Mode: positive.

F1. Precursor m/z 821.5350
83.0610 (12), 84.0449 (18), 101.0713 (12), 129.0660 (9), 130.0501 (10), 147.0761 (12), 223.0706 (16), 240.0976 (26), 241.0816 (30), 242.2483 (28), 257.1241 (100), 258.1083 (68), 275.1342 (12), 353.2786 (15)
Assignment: Low-mass fragments fit 147.0761 C5H11N2O3+, 84.0449 C4H6NO+, 83.0610 C4H7N2+. Commonly read as 84.0449 (glutamate or glutamine fragment), though other structures fit. Retention time: 350 s.

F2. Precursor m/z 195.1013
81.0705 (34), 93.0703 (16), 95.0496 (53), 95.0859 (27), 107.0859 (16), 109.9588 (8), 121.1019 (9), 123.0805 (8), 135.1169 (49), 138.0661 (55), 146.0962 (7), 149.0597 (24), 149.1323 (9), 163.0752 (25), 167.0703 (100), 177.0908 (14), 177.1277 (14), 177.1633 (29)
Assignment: Low-mass fragments fit 138.0661 C6H8N3O+, 135.1169 C10H15+, 95.0496 C6H7O+. Retention time: 353 s.

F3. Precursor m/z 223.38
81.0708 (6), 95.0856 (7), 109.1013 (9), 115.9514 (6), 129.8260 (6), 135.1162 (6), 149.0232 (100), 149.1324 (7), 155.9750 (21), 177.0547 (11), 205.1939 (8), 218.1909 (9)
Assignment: No confident match or formula. Retention time: 357 s.

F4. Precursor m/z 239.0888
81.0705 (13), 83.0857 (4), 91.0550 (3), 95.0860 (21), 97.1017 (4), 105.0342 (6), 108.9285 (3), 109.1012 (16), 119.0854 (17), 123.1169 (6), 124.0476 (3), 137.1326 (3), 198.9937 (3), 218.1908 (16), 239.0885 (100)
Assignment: Low-mass fragments fit 109.1012 C8H13+, 95.0860 C7H11+, 81.0705 C6H9+. Retention time: 359 s.

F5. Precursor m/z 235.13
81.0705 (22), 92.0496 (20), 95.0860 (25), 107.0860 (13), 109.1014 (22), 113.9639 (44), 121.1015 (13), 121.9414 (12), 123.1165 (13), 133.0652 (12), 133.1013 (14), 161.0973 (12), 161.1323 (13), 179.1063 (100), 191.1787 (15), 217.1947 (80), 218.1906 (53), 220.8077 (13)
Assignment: Low-mass fragments fit 109.1014 C8H13+, 95.0860 C7H11+, 81.0705 C6H9+. Retention time: 360 s.

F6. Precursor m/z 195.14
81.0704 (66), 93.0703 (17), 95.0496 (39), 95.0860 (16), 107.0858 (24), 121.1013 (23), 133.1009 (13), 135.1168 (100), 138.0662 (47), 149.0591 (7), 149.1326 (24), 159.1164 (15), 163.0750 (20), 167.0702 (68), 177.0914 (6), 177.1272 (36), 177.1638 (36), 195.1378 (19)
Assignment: Low-mass fragments fit 107.0858 C8H11+, 95.0496 C6H7O+, 81.0704 C6H9+. Retention time: 363 s.

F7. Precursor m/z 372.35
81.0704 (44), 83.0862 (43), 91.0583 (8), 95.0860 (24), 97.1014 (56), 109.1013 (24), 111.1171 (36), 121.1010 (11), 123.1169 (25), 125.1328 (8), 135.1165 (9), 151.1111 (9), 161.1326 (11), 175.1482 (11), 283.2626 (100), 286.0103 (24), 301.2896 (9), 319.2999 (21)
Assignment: Low-mass fragments fit 97.1014 C7H13+, 83.0862 C6H11+, 81.0704 C6H9+. Retention time: 363 s.

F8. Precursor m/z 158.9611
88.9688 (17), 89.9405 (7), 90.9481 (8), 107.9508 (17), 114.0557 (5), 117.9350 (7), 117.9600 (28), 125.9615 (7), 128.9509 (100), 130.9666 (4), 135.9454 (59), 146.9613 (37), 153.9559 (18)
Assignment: Reads as inorganic or metal-containing ion. Confidence 0.80. Retention time: 369 s.

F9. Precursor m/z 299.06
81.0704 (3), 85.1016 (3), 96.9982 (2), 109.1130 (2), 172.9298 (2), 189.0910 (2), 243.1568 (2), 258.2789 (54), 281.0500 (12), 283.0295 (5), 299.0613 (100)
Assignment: Low-mass fragments fit 85.1016 C6H13+, 81.0704 C6H9+. Retention time: 371 s.

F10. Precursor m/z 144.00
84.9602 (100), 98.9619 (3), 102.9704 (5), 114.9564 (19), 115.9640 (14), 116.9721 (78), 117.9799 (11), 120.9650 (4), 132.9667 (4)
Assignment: Reads as inorganic or metal-containing ion. Confidence 0.80. Retention time: 374 s.

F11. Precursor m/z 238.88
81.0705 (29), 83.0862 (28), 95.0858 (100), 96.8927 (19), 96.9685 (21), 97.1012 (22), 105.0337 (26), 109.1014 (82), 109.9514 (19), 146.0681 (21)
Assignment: Not annotated. Retention time: 381 s.

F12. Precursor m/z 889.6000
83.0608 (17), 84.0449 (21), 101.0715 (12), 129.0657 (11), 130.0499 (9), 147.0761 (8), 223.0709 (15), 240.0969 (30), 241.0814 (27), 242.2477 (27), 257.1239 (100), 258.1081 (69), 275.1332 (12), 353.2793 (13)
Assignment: Low-mass fragments fit 101.0715 C4H9N2O+, 84.0449 C4H6NO+, 83.0608 C4H7N2+. Commonly read as 84.0449 (glutamate or glutamine fragment), though other structures fit. Retention time: 382 s.

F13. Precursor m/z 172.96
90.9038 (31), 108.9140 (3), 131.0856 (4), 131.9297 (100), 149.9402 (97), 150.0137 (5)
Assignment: Reads as inorganic or metal-containing ion. Confidence 0.80. Retention time: 382 s.

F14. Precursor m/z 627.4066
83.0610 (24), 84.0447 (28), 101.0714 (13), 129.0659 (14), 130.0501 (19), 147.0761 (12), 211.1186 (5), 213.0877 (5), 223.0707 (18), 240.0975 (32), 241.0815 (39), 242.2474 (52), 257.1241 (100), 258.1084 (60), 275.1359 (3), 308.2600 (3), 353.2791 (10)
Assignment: Low-mass fragments fit 130.0501 C5H8NO3+, 84.0447 C4H6NO+, 83.0610 C4H7N2+. Commonly read as 84.0447 (glutamate or glutamine fragment), though other structures fit. Retention time: 384 s.

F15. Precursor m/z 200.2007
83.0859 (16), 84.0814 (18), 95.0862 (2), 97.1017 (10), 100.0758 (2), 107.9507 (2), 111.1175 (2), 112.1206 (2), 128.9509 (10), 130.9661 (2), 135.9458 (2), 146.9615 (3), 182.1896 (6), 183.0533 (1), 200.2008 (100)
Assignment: Low-mass fragments fit 97.1017 C7H13+, 84.0814 C5H10N+, 83.0859 C6H11+. Commonly read as 84.0814 (lysine or pipecolate immonium), though other structures fit. Retention time: 389 s.

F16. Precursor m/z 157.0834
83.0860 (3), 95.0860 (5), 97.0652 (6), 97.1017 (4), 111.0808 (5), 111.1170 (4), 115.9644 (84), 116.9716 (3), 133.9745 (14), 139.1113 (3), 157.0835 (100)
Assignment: Not annotated. Retention time: 397 s.

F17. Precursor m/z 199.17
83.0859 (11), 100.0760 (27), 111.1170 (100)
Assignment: Low-mass fragments fit 111.1170 C8H15+, 83.0859 C6H11+. Retention time: 397 s.

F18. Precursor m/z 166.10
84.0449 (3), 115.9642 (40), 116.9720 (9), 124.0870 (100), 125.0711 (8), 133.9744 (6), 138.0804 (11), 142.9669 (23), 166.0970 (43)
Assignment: Unknown. Retention time: 404 s.

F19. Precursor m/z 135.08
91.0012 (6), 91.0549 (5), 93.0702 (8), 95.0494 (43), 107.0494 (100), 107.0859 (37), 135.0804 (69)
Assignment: Low-mass fragments fit 107.0859 C8H11+, 107.0494 C7H7O+, 95.0494 C6H7O+. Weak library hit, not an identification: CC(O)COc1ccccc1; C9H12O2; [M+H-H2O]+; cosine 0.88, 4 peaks. Retention time: 405 s.

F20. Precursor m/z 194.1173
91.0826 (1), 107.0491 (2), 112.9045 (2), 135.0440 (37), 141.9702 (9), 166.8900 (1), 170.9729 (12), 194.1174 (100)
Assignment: Low-mass fragments fit 107.0491 C7H7O+. Retention time: 406 s.

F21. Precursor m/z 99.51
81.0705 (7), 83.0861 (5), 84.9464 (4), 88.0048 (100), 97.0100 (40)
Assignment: No confident match or formula. Retention time: 421 s.

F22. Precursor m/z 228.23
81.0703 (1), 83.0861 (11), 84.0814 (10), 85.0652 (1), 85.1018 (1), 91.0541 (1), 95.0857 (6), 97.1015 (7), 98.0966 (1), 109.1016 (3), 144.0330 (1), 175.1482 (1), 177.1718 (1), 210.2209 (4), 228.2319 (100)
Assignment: Unassigned. Retention time: 423 s.

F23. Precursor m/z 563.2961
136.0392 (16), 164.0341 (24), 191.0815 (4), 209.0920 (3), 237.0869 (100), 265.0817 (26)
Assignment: Not annotated. Retention time: 423 s.

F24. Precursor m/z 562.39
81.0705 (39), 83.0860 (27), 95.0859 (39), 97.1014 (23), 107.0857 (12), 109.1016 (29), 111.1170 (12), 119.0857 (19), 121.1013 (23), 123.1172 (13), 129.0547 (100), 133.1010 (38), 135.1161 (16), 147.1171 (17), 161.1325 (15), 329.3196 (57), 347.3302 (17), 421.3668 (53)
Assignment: Low-mass fragments fit 129.0547 C6H9O3+, 95.0859 C7H11+, 81.0705 C6H9+. Retention time: 429 s.

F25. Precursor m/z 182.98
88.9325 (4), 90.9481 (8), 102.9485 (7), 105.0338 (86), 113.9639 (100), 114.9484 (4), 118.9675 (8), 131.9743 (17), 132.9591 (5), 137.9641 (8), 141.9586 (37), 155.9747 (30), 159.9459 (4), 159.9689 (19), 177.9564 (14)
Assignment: Reads as inorganic or metal-containing ion. Confidence 0.80. Retention time: 441 s.

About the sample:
Sample origin: Streptomyces albus
Acquired on: Q Exactive
Preparation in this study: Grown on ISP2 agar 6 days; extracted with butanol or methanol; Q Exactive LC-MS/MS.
Strain: J1074
Medium: ISP2 agar
Time: 6 days
Project: Streptomyces albus J1074
Repository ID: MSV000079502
